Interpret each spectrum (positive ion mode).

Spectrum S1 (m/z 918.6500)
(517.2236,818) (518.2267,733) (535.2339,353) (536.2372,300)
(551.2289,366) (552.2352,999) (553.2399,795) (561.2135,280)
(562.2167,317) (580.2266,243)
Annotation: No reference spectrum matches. No confident formula. RT = 10.9 min

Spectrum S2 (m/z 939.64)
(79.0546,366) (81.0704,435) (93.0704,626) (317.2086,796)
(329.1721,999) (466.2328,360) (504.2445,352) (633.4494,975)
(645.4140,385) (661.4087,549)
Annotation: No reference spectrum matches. No confident formula. Low-mass fragments fit 93.0704 C7H9+, 81.0704 C6H9+, 79.0546 C6H7+. RT = 10.1 min

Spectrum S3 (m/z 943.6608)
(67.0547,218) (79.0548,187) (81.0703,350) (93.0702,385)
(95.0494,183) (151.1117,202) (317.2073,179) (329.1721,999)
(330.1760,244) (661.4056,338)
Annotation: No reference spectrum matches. No confident formula. Low-mass fragments fit 95.0494 C6H7O+, 93.0702 C7H9+, 81.0703 C6H9+, 79.0548 C6H7+, 67.0547 C5H7+. RT = 10.8 min

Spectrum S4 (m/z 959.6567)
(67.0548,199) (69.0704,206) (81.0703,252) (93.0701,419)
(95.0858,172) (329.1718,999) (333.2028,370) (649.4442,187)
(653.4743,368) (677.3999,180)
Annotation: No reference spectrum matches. No confident formula. Low-mass fragments fit 95.0858 C7H11+, 93.0701 C7H9+, 81.0703 C6H9+, 69.0704 C5H9+, 67.0548 C5H7+. RT = 10.3 min

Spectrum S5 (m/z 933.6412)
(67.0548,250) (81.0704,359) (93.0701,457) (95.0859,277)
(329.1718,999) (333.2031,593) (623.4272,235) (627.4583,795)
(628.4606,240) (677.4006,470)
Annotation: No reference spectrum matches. No confident formula. Low-mass fragments fit 95.0859 C7H11+, 93.0701 C7H9+, 81.0704 C6H9+, 67.0548 C5H7+. RT = 10.3 min

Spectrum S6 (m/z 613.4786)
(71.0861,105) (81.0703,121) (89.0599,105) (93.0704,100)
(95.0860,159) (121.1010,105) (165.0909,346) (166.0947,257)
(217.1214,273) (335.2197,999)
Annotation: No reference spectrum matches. No confident formula. Low-mass fragments fit 95.0860 C7H11+, 93.0704 C7H9+, 89.0599 C4H9O2+, 81.0703 C6H9+, 71.0861 C5H11+. RT = 10.1 min

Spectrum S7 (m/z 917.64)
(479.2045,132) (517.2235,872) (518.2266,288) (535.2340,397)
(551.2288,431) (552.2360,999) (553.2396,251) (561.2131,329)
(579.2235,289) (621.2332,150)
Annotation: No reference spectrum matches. No confident formula. RT = 10.9 min

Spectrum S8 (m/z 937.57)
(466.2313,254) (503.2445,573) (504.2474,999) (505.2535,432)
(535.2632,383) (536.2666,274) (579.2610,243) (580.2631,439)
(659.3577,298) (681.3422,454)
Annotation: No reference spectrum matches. No confident formula. RT = 10.4 min

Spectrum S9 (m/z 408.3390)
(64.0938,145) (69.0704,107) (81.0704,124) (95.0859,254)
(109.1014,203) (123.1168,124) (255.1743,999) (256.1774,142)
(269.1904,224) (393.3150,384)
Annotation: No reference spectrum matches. No confident formula. Low-mass fragments fit 123.1168 C9H15+, 109.1014 C8H13+, 95.0859 C7H11+, 81.0704 C6H9+, 69.0704 C5H9+. RT = 10.2 min

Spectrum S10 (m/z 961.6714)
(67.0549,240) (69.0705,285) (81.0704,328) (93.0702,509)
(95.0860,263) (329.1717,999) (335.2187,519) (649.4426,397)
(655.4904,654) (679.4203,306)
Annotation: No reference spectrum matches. No confident formula. Low-mass fragments fit 95.0860 C7H11+, 93.0702 C7H9+, 81.0704 C6H9+, 69.0705 C5H9+, 67.0549 C5H7+. RT = 10.7 min

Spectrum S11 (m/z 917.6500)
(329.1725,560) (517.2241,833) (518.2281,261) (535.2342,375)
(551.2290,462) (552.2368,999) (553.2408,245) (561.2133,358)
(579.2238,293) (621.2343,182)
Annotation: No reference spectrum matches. No confident formula. RT = 10.9 min

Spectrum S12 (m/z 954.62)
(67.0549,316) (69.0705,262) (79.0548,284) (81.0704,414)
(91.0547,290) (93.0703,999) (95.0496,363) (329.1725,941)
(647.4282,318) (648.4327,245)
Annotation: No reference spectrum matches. No confident formula. Low-mass fragments fit 95.0496 C6H7O+, 93.0703 C7H9+, 91.0547 C7H7+, 81.0704 C6H9+, 79.0548 C6H7+, 69.0705 C5H9+, 67.0549 C5H7+. Commonly read as 91.0547 (benzyl or tropylium), though other structures fit. RT = 10.6 min

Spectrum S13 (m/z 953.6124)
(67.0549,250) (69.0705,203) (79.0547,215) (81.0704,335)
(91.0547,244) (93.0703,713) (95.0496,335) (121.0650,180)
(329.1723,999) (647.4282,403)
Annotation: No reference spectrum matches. No confident formula. Low-mass fragments fit 121.0650 C8H9O+, 95.0496 C6H7O+, 93.0703 C7H9+, 91.0547 C7H7+, 81.0704 C6H9+, 79.0547 C6H7+, 69.0705 C5H9+, 67.0549 C5H7+. Commonly read as 91.0547 (benzyl or tropylium), though other structures fit. RT = 10.7 min

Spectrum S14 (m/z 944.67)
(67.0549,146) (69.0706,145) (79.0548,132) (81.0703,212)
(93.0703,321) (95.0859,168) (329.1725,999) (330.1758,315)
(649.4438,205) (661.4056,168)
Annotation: C57H92NaO9+; most likely C57H92O9 as [M+Na]+. No structure assigned. The selected precursor is its M+1 isotope peak. Confidence 0.83. RT = 10.9 min

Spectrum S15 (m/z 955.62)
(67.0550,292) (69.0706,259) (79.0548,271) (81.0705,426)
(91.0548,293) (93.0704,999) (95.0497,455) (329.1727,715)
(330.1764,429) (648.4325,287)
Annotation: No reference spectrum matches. No confident formula. Low-mass fragments fit 95.0497 C6H7O+, 93.0704 C7H9+, 91.0548 C7H7+, 81.0705 C6H9+, 79.0548 C6H7+, 69.0706 C5H9+, 67.0550 C5H7+. Commonly read as 91.0548 (benzyl or tropylium), though other structures fit. RT = 10.6 min

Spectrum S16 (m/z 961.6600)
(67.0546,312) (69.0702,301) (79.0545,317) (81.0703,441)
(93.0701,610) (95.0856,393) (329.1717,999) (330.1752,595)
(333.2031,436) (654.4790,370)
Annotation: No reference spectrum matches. No confident formula. Low-mass fragments fit 95.0856 C7H11+, 93.0701 C7H9+, 81.0703 C6H9+, 79.0545 C6H7+, 69.0702 C5H9+, 67.0546 C5H7+. RT = 10.3 min

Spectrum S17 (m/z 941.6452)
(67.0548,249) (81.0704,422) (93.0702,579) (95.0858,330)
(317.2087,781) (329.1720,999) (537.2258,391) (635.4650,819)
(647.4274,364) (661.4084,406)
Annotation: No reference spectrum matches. No confident formula. Low-mass fragments fit 95.0858 C7H11+, 93.0702 C7H9+, 81.0704 C6H9+, 67.0548 C5H7+. RT = 10.7 min

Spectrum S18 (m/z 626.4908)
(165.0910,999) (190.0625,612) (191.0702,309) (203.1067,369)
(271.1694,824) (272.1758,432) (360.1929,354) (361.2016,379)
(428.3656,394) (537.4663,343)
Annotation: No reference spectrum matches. No confident formula. RT = 10.6 min

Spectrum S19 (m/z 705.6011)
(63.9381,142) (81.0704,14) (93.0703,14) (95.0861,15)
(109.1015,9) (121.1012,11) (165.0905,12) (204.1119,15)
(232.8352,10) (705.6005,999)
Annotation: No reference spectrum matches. No confident formula. Low-mass fragments fit 109.1015 C8H13+, 95.0861 C7H11+, 93.0703 C7H9+, 81.0704 C6H9+. RT = 10.3 min

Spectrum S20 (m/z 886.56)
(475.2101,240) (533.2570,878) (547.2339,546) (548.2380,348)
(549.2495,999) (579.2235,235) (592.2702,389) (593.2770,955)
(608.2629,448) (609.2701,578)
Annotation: Tentative composition C55H73N4O6+. The selected precursor is its M+1 isotope peak. Confidence 0.54. RT = 10.5 min

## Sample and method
Organism: Euphorbiaceae
Acquired on: Q-Exactive Plus
Preparation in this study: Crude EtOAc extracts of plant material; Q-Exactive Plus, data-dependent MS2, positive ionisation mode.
Setting: New Caledonia
Method: Q-Exactive Plus, ddMS2, positive mode
Extract: ethyl acetate
Material: plant crude extract
Title: New Caledonian Euphorbiaceae part1
